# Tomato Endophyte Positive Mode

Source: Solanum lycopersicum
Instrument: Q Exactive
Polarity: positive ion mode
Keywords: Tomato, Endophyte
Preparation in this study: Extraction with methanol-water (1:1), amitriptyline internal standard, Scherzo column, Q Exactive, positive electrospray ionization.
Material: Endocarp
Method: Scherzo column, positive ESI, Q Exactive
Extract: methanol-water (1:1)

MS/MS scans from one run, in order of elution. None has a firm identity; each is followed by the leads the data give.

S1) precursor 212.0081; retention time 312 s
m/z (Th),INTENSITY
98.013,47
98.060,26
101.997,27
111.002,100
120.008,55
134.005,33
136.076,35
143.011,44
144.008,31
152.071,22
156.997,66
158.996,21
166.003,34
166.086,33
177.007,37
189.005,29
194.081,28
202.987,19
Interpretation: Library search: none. Formula: undetermined. Neutral losses: CH2O2 to 166.003.

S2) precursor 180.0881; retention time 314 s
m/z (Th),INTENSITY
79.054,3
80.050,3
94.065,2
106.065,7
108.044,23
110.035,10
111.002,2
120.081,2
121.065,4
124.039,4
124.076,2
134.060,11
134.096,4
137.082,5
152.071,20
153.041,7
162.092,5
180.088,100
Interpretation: C7H10N5O+; most likely C7H9N5O as [M+H]+. No structure assigned.

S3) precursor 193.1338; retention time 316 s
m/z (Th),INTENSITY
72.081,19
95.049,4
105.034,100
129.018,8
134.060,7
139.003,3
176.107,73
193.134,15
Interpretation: Assigned ions: 176.107 C11H14NO+, 134.060 C8H8NO+, 105.034 C7H5O+, 72.081 C4H10N+. Likely Aminobutyl benzamide, NCCCCNC(=O)c1ccccc1 (C11H16N2O, [M+H]+). Likely class: Benzene and substituted derivatives.
Possible structures for C11H16N2O [M+H]+ (probability): Aminobutyl benzamide, NCCCCNC(=O)c1ccccc1, p=75%; other, p=25%

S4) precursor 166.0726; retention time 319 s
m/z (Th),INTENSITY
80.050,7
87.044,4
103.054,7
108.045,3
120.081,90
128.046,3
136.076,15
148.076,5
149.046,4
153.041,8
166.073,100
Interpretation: Tentative composition C6H8N5O+.

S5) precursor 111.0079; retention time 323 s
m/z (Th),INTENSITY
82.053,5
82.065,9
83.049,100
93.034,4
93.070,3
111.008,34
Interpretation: Composition C5H3O3+; not identified further. May be an in-source fragment.

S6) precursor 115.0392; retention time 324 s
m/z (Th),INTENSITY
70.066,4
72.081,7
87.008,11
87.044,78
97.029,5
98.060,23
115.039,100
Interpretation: Tentative composition C5H7O3+.

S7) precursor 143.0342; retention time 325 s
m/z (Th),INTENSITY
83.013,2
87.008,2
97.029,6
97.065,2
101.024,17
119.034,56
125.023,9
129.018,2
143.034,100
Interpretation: Composition C6H7O4+; not identified further.

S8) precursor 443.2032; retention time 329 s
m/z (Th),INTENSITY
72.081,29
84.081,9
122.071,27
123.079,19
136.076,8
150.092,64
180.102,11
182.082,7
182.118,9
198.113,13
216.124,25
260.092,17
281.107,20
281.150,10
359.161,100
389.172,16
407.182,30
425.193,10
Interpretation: C20H31N2O9+; most likely C20H30N2O9 as [M+H]+. No structure assigned. Likely class: Carboxylic acids and derivatives.
Possible structures for C20H30N2O9 [M+H]+ (probability): CC(C)C(NCC1(O)OCC(O)C(O)C1O)C(=O)NC(Cc1ccc(O)cc1)C(=O)O, p=10%; CC(C)C(NCC(=O)C(O)C(O)C(O)CO)C(=O)NC(Cc1ccc(O)cc1)C(=O)O (in silico), p=6%; other, p=84%

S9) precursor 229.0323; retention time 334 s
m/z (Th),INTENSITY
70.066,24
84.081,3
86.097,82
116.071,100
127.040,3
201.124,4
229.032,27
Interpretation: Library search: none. Formula: undetermined.

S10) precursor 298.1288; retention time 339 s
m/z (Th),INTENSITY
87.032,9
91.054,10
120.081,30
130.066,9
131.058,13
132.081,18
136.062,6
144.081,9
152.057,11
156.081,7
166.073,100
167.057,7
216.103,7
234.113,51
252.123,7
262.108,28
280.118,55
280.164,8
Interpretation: Fragment formulas: 280.118 C14H18NO5+, 234.113 C13H16NO3+, 120.081 C8H10N+. C14H20NO6+; most likely C14H19NO6 as [M+H]+. No structure assigned. Likely class: Carboxylic acids and derivatives.
Possible structures for C14H19NO6 [M+H]+ (probability): O=C(O)C(Cc1ccccc1)NCC(=O)C(O)C(O)CO, p=17%; O=C(O)C(Cc1ccccc1)NCC1(O)OCC(O)C1O, p=14%; other, p=69%

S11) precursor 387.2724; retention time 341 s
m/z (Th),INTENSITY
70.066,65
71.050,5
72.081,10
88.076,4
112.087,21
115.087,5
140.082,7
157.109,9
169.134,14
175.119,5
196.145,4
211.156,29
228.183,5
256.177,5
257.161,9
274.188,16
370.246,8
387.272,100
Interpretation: C17H35N6O4+; most likely C17H34N6O4 as [M+H]+. No structure assigned.
Possible structures for C17H34N6O4 [M+H]+ (probability): Arg-Val-Ile, CCC(C)C(NC(=O)C(NC(=O)C(N)CCCN=C(N)N)C(C)C)C(=O)O, p=17%; Arg-Val-Leu, CC(C)CC(NC(=O)C(NC(=O)C(N)CCCN=C(N)N)C(C)C)C(=O)O, p=9%; other, p=74%

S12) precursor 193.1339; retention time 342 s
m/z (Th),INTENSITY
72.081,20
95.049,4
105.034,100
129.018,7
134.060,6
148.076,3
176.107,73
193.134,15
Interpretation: Fragment formulas: 176.107 C11H14NO+, 105.034 C7H5O+, 72.081 C4H10N+. Likely Aminobutyl benzamide, NCCCCNC(=O)c1ccccc1 (C11H16N2O, [M+H]+). Likely class: Benzene and substituted derivatives.
Possible structures for C11H16N2O [M+H]+ (probability): Aminobutyl benzamide, NCCCCNC(=O)c1ccccc1, p=74%; other, p=26%

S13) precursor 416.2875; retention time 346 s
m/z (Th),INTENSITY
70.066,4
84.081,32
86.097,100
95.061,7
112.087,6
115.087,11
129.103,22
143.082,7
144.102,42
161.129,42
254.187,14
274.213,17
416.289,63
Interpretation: Fragments: 274.213 C13H28N3O3+, 161.129 C7H17N2O2+, 144.102 C7H14NO2+, 129.103 C6H13N2O+, 86.097 C5H12N+, 84.081 C5H10N+. C19H38N5O5+; most likely C19H37N5O5 as [M+H]+. No structure assigned.
Possible structures for C19H37N5O5 [M+H]+ (probability): COC(=O)C(CCCCN)NC(=O)C(CC(C)C)NC(=O)C(C)NC(=O)C(C)N (in silico), p=14%; other, p=86%

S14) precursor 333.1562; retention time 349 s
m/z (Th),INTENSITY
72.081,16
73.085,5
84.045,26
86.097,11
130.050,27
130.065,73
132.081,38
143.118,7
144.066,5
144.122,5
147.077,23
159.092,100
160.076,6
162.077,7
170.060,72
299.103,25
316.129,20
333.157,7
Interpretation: [M+H]+ of C16H20N4O4; a weak lead is tryptophylglutamine, NC(=O)CCC(NC(=O)C(N)Cc1c[nH]c2ccccc12)C(=O)O or something close to it. Likely class: Carboxylic acids and derivatives.
Possible structures for C16H20N4O4 [M+H]+ (probability): tryptophylglutamine, NC(=O)CCC(NC(=O)C(N)Cc1c[nH]c2ccccc12)C(=O)O, p=54%; Tryptophyl-Gamma-glutamate, NC(CCC(=O)NC(=O)C(N)Cc1c[nH]c2ccccc12)C(=O)O, p=3%; other, p=43%

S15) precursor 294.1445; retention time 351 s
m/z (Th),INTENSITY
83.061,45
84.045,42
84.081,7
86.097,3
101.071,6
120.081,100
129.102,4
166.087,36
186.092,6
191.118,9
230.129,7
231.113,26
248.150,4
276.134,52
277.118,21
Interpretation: Fragments: 276.134 C14H18N3O3+, 231.113 C13H15N2O2+, 166.087 C9H12NO2+, 120.081 C8H10N+, 84.045 C4H6NO+, 83.061 C4H7N2+. [M+H]+ of C14H19N3O4; a weak lead is Gln-Phe, NC(=O)CCC(N)C(=O)NC(Cc1ccccc1)C(=O)O or something close to it.
Possible structures for C14H19N3O4 [M+H]+ (probability): Gln-Phe, NC(=O)CCC(N)C(=O)NC(Cc1ccccc1)C(=O)O, p=69%; other, p=31%

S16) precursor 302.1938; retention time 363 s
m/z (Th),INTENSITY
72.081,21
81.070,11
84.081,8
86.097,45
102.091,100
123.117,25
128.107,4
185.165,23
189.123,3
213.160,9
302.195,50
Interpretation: Assigned ions: 123.117 C9H15+, 102.091 C5H12NO+, 86.097 C5H12N+. C15H28NO5+; most likely C15H27NO5 as [M+H]+. No structure assigned.
Possible structures for C15H27NO5 [M+H]+ (probability): CC1(C)CC(OC(=O)CCC(=O)O)CC(C)(C)N1CCO, p=9%; CCON1C(C)(C)CC(OC(=O)CCC(=O)O)CC1(C)C, p=5%; other, p=86%

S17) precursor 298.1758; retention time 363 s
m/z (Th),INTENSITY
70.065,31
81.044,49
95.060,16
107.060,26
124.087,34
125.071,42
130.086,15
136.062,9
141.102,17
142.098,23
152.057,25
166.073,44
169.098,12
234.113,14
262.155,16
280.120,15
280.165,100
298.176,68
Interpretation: C14H24N3O4+; most likely C14H23N3O4 as [M+H]+. No structure assigned.
Possible structures for C14H23N3O4 [M+H]+ (probability): O=C(O)CCCCCCC(=O)NC(CO)Cc1cnc[nH]1 (in silico), p=17%; other, p=83%

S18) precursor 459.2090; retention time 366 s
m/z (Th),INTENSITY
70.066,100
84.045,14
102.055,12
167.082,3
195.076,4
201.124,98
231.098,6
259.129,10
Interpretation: Main product ions: 201.124 C9H17N2O3+, 84.045 C4H6NO+, 70.066 C4H8N+. Tentative composition C19H31N4O9+.
Possible structures for C19H30N4O9 [M+H]+ (probability): CC(C)C(NC(=O)C(N)CCC(=O)O)C(=O)N1CCCC1C(=O)NC(CC(=O)O)C(=O)O (in silico), p=7%; CCC(C)C(NC(=O)C(N)CC(=O)O)C(=O)N1CCCC1C(=O)NC(CC(=O)O)C(=O)O (in silico), p=3%; CC(C)CC(N)C(=O)NC(CC(=O)O)C(=O)N1CCCC1C(=O)NC(CC(=O)O)C(=O)O (in silico), p=3%; other, p=87%

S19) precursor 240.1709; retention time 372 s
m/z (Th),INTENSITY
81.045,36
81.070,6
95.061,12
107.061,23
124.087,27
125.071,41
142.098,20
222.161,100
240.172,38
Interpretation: Likely CCCCCC(=O)NC(CO)Cc1cnc[nH]1 (C12H21N3O2, [M+H]+). Likely class: Fatty Acyls.
Possible structures for C12H21N3O2 [M+H]+ (probability): CCCCCC(=O)NC(CO)Cc1cnc[nH]1, p=73%; other, p=27%

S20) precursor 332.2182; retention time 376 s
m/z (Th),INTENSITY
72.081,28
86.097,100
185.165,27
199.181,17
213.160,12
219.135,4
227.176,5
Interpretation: C15H30N3O5+; most likely C15H29N3O5 as [M+H]+. No structure assigned. Likely class: Polypeptides.
Possible structures for C15H29N3O5 [M+H]+ (probability): Ile-Ile-Ser, CCC(C)C(N)C(=O)NC(C(=O)NC(CO)C(=O)O)C(C)CC, p=9%; Ile-Leu-Ser, CCC(C)C(N)C(=O)NC(CC(C)C)C(=O)NC(CO)C(=O)O, p=8%; Leu-Ile-Ser, CCC(C)C(NC(=O)C(N)CC(C)C)C(=O)NC(CO)C(=O)O, p=7%; Leu-Leu-Ser, CC(C)CC(N)C(=O)NC(CC(C)C)C(=O)NC(CO)C(=O)O, p=5%; other, p=71%

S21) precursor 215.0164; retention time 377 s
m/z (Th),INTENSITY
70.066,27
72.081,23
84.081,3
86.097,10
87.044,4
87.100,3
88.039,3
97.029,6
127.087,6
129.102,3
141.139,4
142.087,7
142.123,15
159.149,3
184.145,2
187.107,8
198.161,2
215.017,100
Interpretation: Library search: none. Formula: undetermined. Fragments with one fitting formula: 87.044 C4H7O2+.

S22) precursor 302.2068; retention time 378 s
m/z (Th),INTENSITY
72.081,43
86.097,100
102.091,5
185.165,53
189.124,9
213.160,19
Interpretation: [M+H]+ of C14H27N3O4; a weak lead is Ile-Val-Ala, CCC(C)C(N)C(=O)NC(C(=O)NC(C)C(=O)O)C(C)C or something close to it.
Possible structures for C14H27N3O4 [M+H]+ (probability): Ile-Val-Ala, CCC(C)C(N)C(=O)NC(C(=O)NC(C)C(=O)O)C(C)C, p=12%; Val-Ile-Ala, CCC(C)C(NC(=O)C(N)C(C)C)C(=O)NC(C)C(=O)O, p=4%; Leu-Val-Ala, CC(C)CC(N)C(=O)NC(C(=O)NC(C)C(=O)O)C(C)C, p=3%; other, p=81%

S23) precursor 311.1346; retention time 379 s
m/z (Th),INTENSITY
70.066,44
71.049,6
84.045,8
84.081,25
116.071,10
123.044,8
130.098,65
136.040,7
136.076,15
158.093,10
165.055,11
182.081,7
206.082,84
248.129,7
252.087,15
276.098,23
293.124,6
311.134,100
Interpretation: C13H19N4O5+; most likely C13H18N4O5 as [M+H]+. No structure assigned. Likely class: Carboxylic acids and derivatives.

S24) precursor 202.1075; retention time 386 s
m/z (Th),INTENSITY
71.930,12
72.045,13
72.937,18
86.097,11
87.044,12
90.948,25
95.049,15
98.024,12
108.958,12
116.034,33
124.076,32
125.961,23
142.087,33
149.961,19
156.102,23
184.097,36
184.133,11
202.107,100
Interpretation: Fragments: 184.097 C9H14NO3+, 142.087 C7H12NO2+. [M+H-H2O]+ of C9H17NO5; a weak lead is pantothenic acid, CC(C)(CO)C(O)C(=O)NCCC(=O)O or something close to it.
Possible structures for C9H17NO5 [M+H-H2O]+ (probability): pantothenic acid, CC(C)(CO)C(O)C(=O)NCCC(=O)O, p=45%; other, p=55%

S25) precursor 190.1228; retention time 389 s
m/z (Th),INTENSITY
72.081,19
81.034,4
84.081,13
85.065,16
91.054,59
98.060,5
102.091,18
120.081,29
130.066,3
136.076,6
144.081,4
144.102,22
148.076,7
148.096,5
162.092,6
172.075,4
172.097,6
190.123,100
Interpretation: Tentative composition C12H16NO+.
